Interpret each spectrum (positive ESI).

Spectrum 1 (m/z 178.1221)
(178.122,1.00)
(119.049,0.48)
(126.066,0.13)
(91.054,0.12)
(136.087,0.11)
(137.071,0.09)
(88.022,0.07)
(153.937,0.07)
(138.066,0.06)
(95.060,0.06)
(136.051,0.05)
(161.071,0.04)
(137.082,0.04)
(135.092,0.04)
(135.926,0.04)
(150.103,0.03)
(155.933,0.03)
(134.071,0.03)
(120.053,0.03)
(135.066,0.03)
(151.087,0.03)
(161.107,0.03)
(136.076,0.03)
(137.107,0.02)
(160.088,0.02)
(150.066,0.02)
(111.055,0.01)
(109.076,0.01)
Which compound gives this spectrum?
Ion formula C11H16NO+; adduct and structure open. A better scan would help confirm this. Estimated probability 0.93. RT 9.7 min.
Peak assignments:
- 178.122 C11H16NO+ (precursor)
- 136.076 C8H10NO+
- 119.049 C8H7O+
- 91.054 C7H7+

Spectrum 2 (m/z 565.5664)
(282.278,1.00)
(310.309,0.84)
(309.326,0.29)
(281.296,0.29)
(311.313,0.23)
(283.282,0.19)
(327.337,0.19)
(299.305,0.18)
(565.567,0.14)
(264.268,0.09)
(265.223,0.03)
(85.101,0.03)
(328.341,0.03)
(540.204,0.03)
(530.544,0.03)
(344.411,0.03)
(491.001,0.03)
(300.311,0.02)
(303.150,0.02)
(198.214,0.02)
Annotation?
[M+H]+ of C36H72N2O2; a weak lead is N-[2-(hexadecanoylamino)ethyl]octadecanamide, CCCCCCCCCCCCCCCCCC(=O)NCCNC(=O)CCCCCCCCCCCCCCC or something close to it. Class: Fatty Acyls. Estimated probability 0.52. RT 9.7 min.
Structure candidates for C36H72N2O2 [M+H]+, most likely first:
- 43% N-[2-(hexadecanoylamino)ethyl]octadecanamide, CCCCCCCCCCCCCCCCCC(=O)NCCNC(=O)CCCCCCCCCCCCCCC
- 57% something else
Peak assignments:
- 565.567 C36H73N2O2+ (precursor)
- 327.337 C20H43N2O+
- 309.326 C20H41N2+
- 299.305 C18H39N2O+
- 282.278 C18H36NO+
- 281.296 C18H37N2+
- 264.268 C18H34N+

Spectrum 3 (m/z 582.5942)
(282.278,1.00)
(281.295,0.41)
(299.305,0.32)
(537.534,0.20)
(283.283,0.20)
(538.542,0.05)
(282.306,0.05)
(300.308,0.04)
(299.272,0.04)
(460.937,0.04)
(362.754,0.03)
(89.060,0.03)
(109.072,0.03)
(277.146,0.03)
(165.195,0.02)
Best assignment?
Ion formula probably C36H76N3O2+. Estimated probability 0.58. RT 9.7 min.
Structure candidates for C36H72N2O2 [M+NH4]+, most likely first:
- 16% N-[2-(hexadecanoylamino)ethyl]octadecanamide, CCCCCCCCCCCCCCCCCC(=O)NCCNC(=O)CCCCCCCCCCCCCCC
- 84% something else
Peak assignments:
- 537.534 C34H69N2O2+
- 299.305 C18H39N2O+
- 282.278 C18H36NO+
- 281.295 C18H37N2+

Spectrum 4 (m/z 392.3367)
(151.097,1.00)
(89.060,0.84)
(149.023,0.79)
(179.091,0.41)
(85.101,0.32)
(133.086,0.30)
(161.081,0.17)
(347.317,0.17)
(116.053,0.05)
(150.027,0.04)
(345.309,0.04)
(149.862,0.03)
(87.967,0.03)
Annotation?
Ion formula probably C21H46NO5+. Estimated probability 0.67. RT 9.7 min.
Structure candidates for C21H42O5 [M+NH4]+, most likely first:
- 16% CCCCCCCCCCCCCCOCCOCCOCCOC=O (in silico)
- 84% something else
Peak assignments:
- 347.317 C20H43O4+
- 179.091 C7H15O5+
- 161.081 C7H13O4+
- 151.097 C6H15O4+
- 85.101 C6H13+

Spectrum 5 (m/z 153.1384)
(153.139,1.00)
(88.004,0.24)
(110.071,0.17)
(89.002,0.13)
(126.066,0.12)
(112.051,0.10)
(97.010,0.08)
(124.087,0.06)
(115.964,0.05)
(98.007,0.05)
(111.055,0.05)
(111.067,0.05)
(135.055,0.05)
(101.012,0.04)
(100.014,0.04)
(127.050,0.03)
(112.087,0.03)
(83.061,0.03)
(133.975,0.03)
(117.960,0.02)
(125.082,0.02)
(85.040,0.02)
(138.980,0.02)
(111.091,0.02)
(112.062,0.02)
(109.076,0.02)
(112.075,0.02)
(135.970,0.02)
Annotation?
Ion formula probably C9H17N2+. This spectrum alone may not be enough to confirm it. RT 9.7 min.

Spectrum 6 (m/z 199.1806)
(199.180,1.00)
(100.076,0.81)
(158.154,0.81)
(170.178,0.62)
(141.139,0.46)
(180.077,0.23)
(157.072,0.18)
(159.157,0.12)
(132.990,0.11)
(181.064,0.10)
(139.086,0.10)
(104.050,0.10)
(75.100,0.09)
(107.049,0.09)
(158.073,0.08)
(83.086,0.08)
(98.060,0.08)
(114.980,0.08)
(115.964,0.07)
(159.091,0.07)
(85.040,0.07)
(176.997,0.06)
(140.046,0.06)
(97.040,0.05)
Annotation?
Ion formula probably C11H23N2O+. Estimated probability 0.79. RT 9.7 min.
Peak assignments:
- 199.180 C11H23N2O+ (precursor)
- 158.154 C9H20NO+
- 141.139 C8H17N2+
- 107.049 C7H7O+
- 100.076 C5H10NO+
- 98.060 C5H8NO+
- 85.040 C3H5N2O+
- 83.086 C6H11+

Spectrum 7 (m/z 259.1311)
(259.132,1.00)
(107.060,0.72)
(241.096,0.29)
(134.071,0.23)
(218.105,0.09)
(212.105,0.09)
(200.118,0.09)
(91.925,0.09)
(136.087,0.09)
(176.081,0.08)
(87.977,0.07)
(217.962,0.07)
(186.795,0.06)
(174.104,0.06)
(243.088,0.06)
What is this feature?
No annotation. RT 9.7 min.

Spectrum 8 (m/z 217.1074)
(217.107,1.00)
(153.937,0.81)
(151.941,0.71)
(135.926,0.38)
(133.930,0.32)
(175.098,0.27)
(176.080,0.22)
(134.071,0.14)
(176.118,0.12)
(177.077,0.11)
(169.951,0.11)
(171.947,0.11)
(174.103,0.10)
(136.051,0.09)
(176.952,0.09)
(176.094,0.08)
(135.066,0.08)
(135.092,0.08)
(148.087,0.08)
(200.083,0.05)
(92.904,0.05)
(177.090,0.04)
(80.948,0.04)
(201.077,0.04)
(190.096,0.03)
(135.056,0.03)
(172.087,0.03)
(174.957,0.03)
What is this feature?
Mass differences fit C2H2O to 175.098, HNCO to 174.103. RT 9.7 min.

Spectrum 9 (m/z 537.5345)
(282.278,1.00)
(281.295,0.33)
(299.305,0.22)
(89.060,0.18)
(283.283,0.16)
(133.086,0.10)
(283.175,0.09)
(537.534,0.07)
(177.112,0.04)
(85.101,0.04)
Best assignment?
[M+H]+ of C34H68N2O2; a weak lead is N-[2-(hexadecanoylamino)ethyl]hexadecanamide, CCCCCCCCCCCCCCCC(=O)NCCNC(=O)CCCCCCCCCCCCCCC or something close to it. Class: Fatty Acyls. Estimated probability 0.69. RT 9.7 min.
Structure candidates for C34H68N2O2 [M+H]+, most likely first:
- 69% N-[2-(hexadecanoylamino)ethyl]hexadecanamide, CCCCCCCCCCCCCCCC(=O)NCCNC(=O)CCCCCCCCCCCCCCC
- 5% 2-hexyl-N-[2-(2-hexyldecanoylamino)ethyl]decanamide, CCCCCCCCC(CCCCCC)C(=O)NCCNC(=O)C(CCCCCC)CCCCCCCC
- 26% something else
Peak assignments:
- 537.534 C34H69N2O2+ (precursor)
- 299.305 C18H39N2O+
- 282.278 C18H36NO+
- 281.295 C18H37N2+
- 85.101 C6H13+

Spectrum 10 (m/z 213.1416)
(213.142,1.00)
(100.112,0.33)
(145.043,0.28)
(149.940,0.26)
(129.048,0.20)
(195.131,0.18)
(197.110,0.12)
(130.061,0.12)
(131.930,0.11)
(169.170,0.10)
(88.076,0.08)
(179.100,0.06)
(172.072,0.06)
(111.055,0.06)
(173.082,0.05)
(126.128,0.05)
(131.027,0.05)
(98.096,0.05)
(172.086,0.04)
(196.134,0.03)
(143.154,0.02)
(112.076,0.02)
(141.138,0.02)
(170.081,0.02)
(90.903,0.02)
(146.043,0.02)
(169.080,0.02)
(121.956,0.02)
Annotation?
Mass differences fit H2O to 195.131. RT 9.7 min.

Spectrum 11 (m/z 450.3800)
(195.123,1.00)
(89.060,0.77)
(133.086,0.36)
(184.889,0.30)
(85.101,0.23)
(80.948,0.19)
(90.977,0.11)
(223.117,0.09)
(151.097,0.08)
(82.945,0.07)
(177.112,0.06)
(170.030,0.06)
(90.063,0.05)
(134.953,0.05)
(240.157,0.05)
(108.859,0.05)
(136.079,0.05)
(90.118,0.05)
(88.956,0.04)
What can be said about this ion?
Likely formula C24H48O6 ([M+NH4]+, ion C24H52NO6+). Estimated probability 0.88. RT 9.8 min.
Peak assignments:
- 223.117 C9H19O6+
- 195.123 C8H19O5+
- 151.097 C6H15O4+
- 85.101 C6H13+

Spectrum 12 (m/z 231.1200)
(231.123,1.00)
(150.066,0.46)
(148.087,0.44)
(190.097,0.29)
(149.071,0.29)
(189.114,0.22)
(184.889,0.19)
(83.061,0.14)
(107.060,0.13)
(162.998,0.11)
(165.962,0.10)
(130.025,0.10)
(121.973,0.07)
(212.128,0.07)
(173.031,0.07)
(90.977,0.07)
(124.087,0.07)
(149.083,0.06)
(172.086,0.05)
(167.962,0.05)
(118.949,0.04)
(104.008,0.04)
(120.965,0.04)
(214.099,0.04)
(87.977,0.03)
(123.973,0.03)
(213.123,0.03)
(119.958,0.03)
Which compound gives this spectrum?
No confident match or formula. RT 9.8 min.

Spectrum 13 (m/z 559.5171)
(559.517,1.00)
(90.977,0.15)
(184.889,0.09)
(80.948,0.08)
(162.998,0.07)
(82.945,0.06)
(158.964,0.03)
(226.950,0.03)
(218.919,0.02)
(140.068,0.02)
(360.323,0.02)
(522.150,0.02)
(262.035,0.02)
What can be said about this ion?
Ion formula C34H68N2NaO2+; adduct and structure open. Another ion of the same compound would help confirm this. RT 9.8 min.

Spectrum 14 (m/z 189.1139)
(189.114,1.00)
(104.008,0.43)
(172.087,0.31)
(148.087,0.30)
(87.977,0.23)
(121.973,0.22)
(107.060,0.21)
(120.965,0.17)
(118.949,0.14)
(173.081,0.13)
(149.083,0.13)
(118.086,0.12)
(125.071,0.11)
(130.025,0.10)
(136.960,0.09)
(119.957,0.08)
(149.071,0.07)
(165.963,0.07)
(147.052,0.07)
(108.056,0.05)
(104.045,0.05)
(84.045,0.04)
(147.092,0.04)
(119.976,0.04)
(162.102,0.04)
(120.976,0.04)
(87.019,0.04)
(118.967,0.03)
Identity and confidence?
Ion formula probably C10H13N4+. May be an in-source fragment. RT 9.8 min.

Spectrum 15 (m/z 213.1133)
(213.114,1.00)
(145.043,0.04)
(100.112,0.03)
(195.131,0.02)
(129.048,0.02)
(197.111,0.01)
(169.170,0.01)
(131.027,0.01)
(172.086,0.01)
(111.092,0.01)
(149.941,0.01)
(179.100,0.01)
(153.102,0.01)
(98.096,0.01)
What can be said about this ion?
Ion formula probably C12H13N4+. Another ion of the same compound would help confirm this. RT 9.8 min.

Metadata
MS platform: Q Exactive
Study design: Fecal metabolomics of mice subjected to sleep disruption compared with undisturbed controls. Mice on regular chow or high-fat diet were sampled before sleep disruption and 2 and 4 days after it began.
Sample: run type: blank
Dataset: ONR MouseStudy
